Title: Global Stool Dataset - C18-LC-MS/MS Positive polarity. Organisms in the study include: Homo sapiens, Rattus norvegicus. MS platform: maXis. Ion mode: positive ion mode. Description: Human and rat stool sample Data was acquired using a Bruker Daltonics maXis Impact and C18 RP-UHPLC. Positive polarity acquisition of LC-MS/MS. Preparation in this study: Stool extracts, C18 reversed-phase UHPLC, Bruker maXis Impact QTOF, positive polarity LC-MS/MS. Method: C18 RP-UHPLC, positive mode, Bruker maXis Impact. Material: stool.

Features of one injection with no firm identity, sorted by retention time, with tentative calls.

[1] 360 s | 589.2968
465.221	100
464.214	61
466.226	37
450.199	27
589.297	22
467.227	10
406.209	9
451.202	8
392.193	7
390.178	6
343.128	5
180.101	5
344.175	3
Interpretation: C33H41N4O6+; most likely C33H40N4O6 as [M+H]+. No structure assigned. Likely class: Tetrapyrroles and derivatives.
Peak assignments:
  m/z 465.221 C30H29N2O3+
  m/z 343.128 C18H19N2O5+
Possible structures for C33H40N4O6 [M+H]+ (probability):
  CC=C1C(=CC2=NC(=Cc3[nH]c(CC4NC(=O)C(CC)=C4C)c(C)c3CCC(=O)O)C(CCC(=O)O)=C2C)NC(=O)C1C (in silico), p=0.13
  none of these, p=0.87

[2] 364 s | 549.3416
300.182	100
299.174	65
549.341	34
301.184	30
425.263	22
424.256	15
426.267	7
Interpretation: Tentative composition C32H43N4O4+. What was isolated is the M+2 isotope of that ion.

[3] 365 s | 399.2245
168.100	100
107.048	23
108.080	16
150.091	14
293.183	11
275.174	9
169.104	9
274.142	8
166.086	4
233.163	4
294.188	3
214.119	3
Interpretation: C23H31N2O4+; most likely C23H30N2O4 as [M+H]+. No structure assigned.

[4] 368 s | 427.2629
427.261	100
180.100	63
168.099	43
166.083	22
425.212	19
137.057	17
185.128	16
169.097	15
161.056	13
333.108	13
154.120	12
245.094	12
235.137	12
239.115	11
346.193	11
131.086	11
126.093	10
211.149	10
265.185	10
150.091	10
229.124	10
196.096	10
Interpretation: Low-mass fragments fit 126.093 C7H12NO+. No confident formula. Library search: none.

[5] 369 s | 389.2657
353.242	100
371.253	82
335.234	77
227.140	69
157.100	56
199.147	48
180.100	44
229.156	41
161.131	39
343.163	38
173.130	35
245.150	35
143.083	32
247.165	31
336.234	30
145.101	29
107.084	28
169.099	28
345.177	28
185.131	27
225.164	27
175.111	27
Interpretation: Composition C24H37O4+; not identified further. A better scan would help confirm this. Much of the strong signal is not assigned to this ion.

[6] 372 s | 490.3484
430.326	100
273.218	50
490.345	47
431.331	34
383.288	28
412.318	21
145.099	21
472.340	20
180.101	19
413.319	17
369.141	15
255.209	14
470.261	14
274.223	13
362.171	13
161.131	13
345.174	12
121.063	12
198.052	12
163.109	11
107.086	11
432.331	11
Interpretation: Precursor loses H2O to 472.340, C2H4O2 to 430.326. No confident formula. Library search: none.

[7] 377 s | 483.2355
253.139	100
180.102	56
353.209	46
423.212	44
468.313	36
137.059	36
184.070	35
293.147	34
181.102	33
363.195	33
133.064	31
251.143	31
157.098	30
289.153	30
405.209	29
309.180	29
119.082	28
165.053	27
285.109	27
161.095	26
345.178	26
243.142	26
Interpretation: Precursor loses C2H4O2 to 423.212. No confident formula. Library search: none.

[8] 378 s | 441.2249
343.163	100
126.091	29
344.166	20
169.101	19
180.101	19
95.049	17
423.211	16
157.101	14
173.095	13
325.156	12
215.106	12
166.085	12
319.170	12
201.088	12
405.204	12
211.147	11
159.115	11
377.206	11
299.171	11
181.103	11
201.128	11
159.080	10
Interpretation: Precursor loses H2O to 423.211, 2 H2O to 405.204, CH2O2 + H2O to 377.206. Candidate ion formulas, none certain: C21H33N2O8+ (100% of fragment height). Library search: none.

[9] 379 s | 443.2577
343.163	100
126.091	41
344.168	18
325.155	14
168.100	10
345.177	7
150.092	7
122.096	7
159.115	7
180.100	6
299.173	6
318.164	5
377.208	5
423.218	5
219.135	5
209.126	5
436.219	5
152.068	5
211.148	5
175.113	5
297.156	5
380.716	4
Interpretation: Candidate ion formulas, none certain: C25H35N2O5+ (88% of fragment height). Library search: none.

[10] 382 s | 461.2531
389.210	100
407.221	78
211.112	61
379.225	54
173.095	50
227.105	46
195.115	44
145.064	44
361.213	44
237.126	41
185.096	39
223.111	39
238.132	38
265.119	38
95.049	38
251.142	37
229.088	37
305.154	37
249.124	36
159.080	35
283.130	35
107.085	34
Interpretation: C26H37O7+; most likely C26H36O7 as [M+H]+. No structure assigned.
Peak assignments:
  m/z 407.221 C26H31O4+ (3 H2O lost)
  m/z 389.210 C26H29O3+ (H8O4 lost)
  m/z 379.225 C25H31O3+ (CH6O4 lost)
  m/z 251.142 C18H19O+
  m/z 237.126 C17H17O+
  m/z 229.088 C14H13O3+
  m/z 227.105 C15H15O2+
  m/z 223.111 C16H15O+
  m/z 211.112 C15H15O+
  m/z 185.096 C13H13O+
  m/z 173.095 C12H13O+
  m/z 159.080 C11H11O+
  m/z 145.064 C10H9O+
  m/z 107.085 C8H11+
  m/z 95.049 C6H7O+
Possible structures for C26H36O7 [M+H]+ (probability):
  Tridesacetoxykhivorin, CC1(C)C(O)CC(O)C2(C)C1CC(O)C1(C)C2CCC2(C)C(c3ccoc3)OC(=O)C3OC321, p=0.14
  CC1(C)C(O)CC(O)C2(C)C1CC(=O)C1(C)C2CCC2(C)C(c3ccoc3)OC(=O)CC21O, p=0.05
  none of these, p=0.81

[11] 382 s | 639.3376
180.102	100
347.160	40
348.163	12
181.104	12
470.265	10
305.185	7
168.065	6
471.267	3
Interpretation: C34H47N4O8+; most likely C34H46N4O8 as [M+H]+. No structure assigned. Likely class: Tetrapyrroles and derivatives.
Peak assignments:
  m/z 470.265 C26H36N3O5+
  m/z 180.102 C10H14NO2+

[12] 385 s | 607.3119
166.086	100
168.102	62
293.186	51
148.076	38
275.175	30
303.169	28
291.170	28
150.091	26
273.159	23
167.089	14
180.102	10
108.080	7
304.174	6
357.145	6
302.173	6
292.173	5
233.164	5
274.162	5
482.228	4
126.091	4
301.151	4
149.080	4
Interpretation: Tentative composition C33H43N4O7+. Likely class: Tetrapyrroles and derivatives.
Peak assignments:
  m/z 482.228 C26H32N3O6+
  m/z 180.102 C10H14NO2+
  m/z 168.102 C9H14NO2+
  m/z 166.086 C9H12NO2+
  m/z 150.091 C9H12NO+
  m/z 148.076 C9H10NO+
  m/z 108.080 C7H10N+

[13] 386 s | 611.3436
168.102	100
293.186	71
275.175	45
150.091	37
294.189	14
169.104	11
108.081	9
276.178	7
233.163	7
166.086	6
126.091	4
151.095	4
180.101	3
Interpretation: Tentative composition C33H47N4O7+. Likely class: Tetrapyrroles and derivatives.
Peak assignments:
  m/z 168.102 C9H14NO2+
  m/z 166.086 C9H12NO2+
  m/z 150.091 C9H12NO+
  m/z 108.081 C7H10N+

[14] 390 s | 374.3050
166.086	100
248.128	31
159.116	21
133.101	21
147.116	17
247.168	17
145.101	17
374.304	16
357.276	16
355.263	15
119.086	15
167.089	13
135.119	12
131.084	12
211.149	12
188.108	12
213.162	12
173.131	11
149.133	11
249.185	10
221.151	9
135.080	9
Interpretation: Precursor loses NH3 to 357.276. Low-mass fragments fit 135.119 C10H15+. No confident formula. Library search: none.

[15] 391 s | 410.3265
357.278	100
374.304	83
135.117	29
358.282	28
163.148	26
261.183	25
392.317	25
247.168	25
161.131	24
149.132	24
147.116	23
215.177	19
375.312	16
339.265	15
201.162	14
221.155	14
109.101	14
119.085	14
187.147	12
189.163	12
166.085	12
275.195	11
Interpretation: Tentative composition C24H44NO4+.
Peak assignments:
  m/z 392.317 C24H42NO3+ (H2O lost)
  m/z 374.304 C24H40NO2+ (2 H2O lost)
  m/z 357.278 C24H37O2+ (2 H2O + NH3 lost)
  m/z 221.155 C14H21O2+
  m/z 201.162 C15H21+
  m/z 189.163 C14H21+
  m/z 187.147 C14H19+
  m/z 166.085 C9H12NO2+
  m/z 163.148 C12H19+
  m/z 149.132 C11H17+
  m/z 147.116 C11H15+
  m/z 135.117 C10H15+
  m/z 119.085 C9H11+
  m/z 109.101 C8H13+

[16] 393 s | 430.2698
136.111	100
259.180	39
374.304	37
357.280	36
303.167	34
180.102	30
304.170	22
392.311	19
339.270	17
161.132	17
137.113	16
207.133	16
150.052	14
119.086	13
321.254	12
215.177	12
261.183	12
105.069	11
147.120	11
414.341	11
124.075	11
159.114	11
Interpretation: Low-mass fragments fit 119.086 C9H11+. No confident formula. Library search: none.

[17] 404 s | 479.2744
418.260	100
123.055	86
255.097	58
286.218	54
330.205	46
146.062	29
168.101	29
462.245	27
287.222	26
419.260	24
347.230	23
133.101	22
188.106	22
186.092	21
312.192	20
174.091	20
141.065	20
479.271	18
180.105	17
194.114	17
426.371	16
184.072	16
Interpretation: Tentative composition C25H39N2O7+. A better scan would help confirm this.
Peak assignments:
  m/z 462.245 C25H36NO7+ (NH3 lost)
  m/z 418.260 C24H36NO5+ (CH3NO2 lost)
  m/z 286.218 C19H28NO+
  m/z 255.097 C11H15N2O5+
  m/z 188.106 C12H14NO+
  m/z 186.092 C12H12NO+
  m/z 174.091 C11H12NO+
  m/z 168.101 C9H14NO2+
  m/z 146.062 C9H8NO+
  m/z 141.065 C6H9N2O2+
  m/z 133.101 C10H13+
  m/z 123.055 C6H7N2O+

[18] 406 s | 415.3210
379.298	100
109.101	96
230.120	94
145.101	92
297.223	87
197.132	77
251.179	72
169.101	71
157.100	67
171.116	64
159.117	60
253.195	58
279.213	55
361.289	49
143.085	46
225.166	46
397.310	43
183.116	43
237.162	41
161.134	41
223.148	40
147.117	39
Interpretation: Composition C27H43O3+; not identified further. A better scan would help confirm this.
Peak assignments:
  m/z 397.310 C27H41O2+ (H2O lost)
  m/z 379.298 C27H39O+ (2 H2O lost)
  m/z 361.289 C27H37+ (3 H2O lost)
  m/z 297.223 C21H29O+
  m/z 253.195 C19H25+
  m/z 225.166 C17H21+
  m/z 223.148 C17H19+
  m/z 197.132 C15H17+
  m/z 183.116 C14H15+
  m/z 171.116 C13H15+
  m/z 169.101 C13H13+
  m/z 161.134 C12H17+
  m/z 159.117 C12H15+
  m/z 157.100 C12H13+
  m/z 147.117 C11H15+
  m/z 145.101 C11H13+
  m/z 143.085 C11H11+
  m/z 109.101 C8H13+

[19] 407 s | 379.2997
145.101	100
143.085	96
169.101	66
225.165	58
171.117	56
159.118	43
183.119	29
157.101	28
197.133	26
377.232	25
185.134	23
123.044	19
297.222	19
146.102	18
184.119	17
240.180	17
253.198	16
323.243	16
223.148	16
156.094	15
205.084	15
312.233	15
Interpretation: Tentative composition C27H39O+. May be an in-source fragment.
Peak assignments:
  m/z 297.222 C21H29O+ (C6H10 lost)
  m/z 253.198 C19H25+
  m/z 225.165 C17H21+
  m/z 223.148 C17H19+
  m/z 197.133 C15H17+
  m/z 185.134 C14H17+
  m/z 183.119 C14H15+
  m/z 171.117 C13H15+
  m/z 169.101 C13H13+
  m/z 159.118 C12H15+
  m/z 157.101 C12H13+
  m/z 145.101 C11H13+
  m/z 143.085 C11H11+

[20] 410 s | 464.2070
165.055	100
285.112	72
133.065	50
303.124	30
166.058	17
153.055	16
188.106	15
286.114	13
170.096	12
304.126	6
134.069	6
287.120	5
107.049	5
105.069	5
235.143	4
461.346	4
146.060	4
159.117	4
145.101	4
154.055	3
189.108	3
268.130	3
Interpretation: Tentative composition C27H30NO6+.
Peak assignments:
  m/z 303.124 C17H19O5+
  m/z 285.112 C17H17O4+
  m/z 170.096 C12H12N+
  m/z 165.055 C9H9O3+
  m/z 153.055 C8H9O3+
  m/z 146.060 C9H8NO+
  m/z 133.065 C9H9O+
  m/z 107.049 C7H7O+
  m/z 105.069 C8H9+

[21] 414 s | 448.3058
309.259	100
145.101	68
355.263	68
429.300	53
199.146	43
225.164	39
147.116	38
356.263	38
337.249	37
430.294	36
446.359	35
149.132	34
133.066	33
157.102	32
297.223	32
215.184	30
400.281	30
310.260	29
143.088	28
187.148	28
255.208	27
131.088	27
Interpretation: Tentative composition C26H42NO5+. Likely class: Steroids and steroid derivatives.
Peak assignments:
  m/z 430.294 C26H40NO4+ (H2O lost)
  m/z 356.263 C23H34NO2+ (C3H8O3 lost)
  m/z 355.263 C24H35O2+ (C2H7NO3 lost)
  m/z 309.259 C23H33+
  m/z 297.223 C21H29O+
  m/z 225.164 C17H21+
  m/z 187.148 C14H19+
  m/z 157.102 C12H13+
  m/z 149.132 C11H17+
  m/z 147.116 C11H15+
  m/z 145.101 C11H13+
  m/z 133.066 C9H9O+

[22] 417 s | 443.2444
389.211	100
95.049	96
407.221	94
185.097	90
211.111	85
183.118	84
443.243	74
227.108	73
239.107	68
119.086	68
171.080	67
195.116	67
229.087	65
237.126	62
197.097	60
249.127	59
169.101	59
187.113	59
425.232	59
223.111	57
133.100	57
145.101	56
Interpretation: Tentative composition C26H35O6+.
Peak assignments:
  m/z 443.243 precursor
  m/z 425.232 C26H33O5+ (H2O lost)
  m/z 407.221 C26H31O4+ (2 H2O lost)
  m/z 389.211 C26H29O3+ (3 H2O lost)
  m/z 249.127 C18H17O+
  m/z 239.107 C16H15O2+
  m/z 237.126 C17H17O+
  m/z 229.087 C14H13O3+
  m/z 227.108 C15H15O2+
  m/z 223.111 C16H15O+
  m/z 211.111 C15H15O+
  m/z 197.097 C14H13O+
  m/z 195.116 C15H15+
  m/z 187.113 C13H15O+
  m/z 185.097 C13H13O+
  m/z 183.118 C14H15+
  m/z 171.080 C12H11O+
  m/z 169.101 C13H13+
  m/z 145.101 C11H13+
  m/z 133.100 C10H13+
  m/z 119.086 C9H11+
  m/z 95.049 C6H7O+
